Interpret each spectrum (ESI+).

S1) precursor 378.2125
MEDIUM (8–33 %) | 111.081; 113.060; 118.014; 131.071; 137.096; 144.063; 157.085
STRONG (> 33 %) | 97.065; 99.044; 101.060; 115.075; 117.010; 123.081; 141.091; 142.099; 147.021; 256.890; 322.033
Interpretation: Best ion formula, uncertain: C17H32NO8+. The call may need more than this one scan. It comes off at 255 s.

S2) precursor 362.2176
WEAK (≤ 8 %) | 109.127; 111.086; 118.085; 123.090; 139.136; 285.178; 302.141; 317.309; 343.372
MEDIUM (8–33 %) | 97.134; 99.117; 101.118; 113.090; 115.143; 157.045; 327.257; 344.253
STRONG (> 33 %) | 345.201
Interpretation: Ion formula C17H32NO7+; adduct and structure open. A better scan would help confirm this. Some main peaks are unassigned, so the spectrum may be mixed. It comes off at 258 s.

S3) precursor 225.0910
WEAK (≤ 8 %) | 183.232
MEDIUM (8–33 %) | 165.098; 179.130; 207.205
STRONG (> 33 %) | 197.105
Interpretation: Ion formula C15H13O2+; adduct and structure open. A better scan would help confirm this. Some main peaks are unassigned, so the spectrum may be mixed. It comes off at 260 s.

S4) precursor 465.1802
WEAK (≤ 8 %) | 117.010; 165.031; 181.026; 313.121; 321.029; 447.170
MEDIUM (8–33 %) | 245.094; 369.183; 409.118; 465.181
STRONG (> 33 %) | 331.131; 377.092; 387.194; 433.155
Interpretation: Neutral losses: CH4O to 433.155, C4H8 to 409.118. Ranked ion formulas (unconfirmed): C20H35O8P2+ 0.64. Top candidate: [M+H]+ of C20H34O8P2. It comes off at 262 s.

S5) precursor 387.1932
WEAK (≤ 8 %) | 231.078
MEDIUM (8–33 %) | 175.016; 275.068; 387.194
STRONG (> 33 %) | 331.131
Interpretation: Neutral losses: C4H8 to 331.131. Ranked ion formulas (unconfirmed): C19H32O6P+ 0.55; C24H28NaO3+ 0.08. Top candidate: [M+H]+ of C19H31O6P. It comes off at 262 s.

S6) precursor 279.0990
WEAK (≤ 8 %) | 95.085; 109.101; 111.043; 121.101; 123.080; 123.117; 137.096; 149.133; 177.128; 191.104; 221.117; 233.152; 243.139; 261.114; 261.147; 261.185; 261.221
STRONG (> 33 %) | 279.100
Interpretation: Low-mass fragments fit 137.096 C9H13O+, 123.117 C9H15+, 123.080 C8H11O+, 121.101 C9H13+, 109.101 C8H13+, 95.085 C7H11+. It comes off at 265 s.

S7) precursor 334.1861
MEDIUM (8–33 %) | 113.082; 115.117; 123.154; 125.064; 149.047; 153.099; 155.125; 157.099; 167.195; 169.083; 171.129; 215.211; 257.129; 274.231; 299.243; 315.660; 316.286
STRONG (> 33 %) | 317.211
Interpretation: Ion formula C15H28NO7+; adduct and structure open. A better scan would help confirm this. Some main peaks are unassigned, so the spectrum may be mixed. It comes off at 265 s.

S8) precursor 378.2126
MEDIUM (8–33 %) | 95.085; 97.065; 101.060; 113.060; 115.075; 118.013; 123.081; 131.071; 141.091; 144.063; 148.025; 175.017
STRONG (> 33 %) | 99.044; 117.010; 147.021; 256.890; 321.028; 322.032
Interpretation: Low-mass fragments fit 141.091 C8H13O2+, 131.071 C6H11O3+, 123.081 C8H11O+, 115.075 C6H11O2+, 113.060 C6H9O2+, 101.060 C5H9O2+, 97.065 C6H9O+, 95.085 C7H11+. It comes off at 266 s.

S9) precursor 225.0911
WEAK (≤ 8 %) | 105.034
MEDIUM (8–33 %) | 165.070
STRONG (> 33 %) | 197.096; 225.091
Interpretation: Neutral losses: CO to 197.096, C2H4O2 to 165.070. Tentatively methyl 2-hydroxy-2,2-diphenylacetate, COC(=O)C(O)(c1ccccc1)c1ccccc1 (C15H14O3, [M+H-H2O]+). It comes off at 267 s.
Chance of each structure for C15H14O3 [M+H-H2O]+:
- methyl 2-hydroxy-2,2-diphenylacetate, COC(=O)C(O)(c1ccccc1)c1ccccc1 0.69
- other 0.31

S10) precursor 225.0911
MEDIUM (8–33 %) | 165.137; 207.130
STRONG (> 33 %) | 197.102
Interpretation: Ion formula C15H13O2+; adduct and structure open. A better scan would help confirm this. Some main peaks are unassigned, so the spectrum may be mixed. It comes off at 267 s.

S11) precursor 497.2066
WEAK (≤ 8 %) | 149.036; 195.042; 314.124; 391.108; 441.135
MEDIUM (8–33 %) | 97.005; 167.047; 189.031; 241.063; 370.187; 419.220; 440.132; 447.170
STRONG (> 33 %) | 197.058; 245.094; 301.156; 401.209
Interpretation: Main product ions: 401.209 C20H34O6P+, 301.156 C15H26O4P+, 245.094 C11H18O4P+, 197.058 C6H14O5P+. Best ion formula, uncertain: C21H39O9P2+. It comes off at 268 s.

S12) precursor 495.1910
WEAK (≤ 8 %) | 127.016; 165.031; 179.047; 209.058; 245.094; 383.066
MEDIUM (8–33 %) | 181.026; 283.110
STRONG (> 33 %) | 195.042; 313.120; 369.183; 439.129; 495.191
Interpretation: Neutral losses: C4H8 to 439.129. Ranked ion formulas (unconfirmed): C21H37O9P2+ 0.81. Top candidate: [M+H]+ of C21H36O9P2. Assuming C21H37O9P2+: assigned ions: 439.129 C17H29O9P2+, 369.183 C19H30O5P+, 195.042 C6H12O5P+. It comes off at 269 s.

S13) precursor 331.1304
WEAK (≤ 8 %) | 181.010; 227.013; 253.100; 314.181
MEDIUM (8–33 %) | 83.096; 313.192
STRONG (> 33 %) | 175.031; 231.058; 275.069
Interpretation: Neutral losses: C4H8 to 275.069. Ranked ion formulas (unconfirmed): C15H24O6P+ 0.56. Top candidate: [M+H]+ of C15H23O6P. It comes off at 271 s.

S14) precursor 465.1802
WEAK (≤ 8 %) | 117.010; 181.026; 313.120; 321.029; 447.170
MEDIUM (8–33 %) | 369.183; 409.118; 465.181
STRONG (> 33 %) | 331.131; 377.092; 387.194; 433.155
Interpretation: Neutral losses: CH4O to 433.155, C4H8 to 409.118. Ranked ion formulas (unconfirmed): C20H35O8P2+ 0.64. Top candidate: [M+H]+ of C20H34O8P2. It comes off at 272 s.

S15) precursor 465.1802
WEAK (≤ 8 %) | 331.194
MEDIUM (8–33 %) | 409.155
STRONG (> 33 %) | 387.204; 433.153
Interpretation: Neutral losses: CH4O to 433.153. Ranked ion formulas (unconfirmed): C21H29N4O6S+ 0.28. It comes off at 273 s.

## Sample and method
Source: Homo sapiens
Acquired on: LTQ Velos ETD
Preparation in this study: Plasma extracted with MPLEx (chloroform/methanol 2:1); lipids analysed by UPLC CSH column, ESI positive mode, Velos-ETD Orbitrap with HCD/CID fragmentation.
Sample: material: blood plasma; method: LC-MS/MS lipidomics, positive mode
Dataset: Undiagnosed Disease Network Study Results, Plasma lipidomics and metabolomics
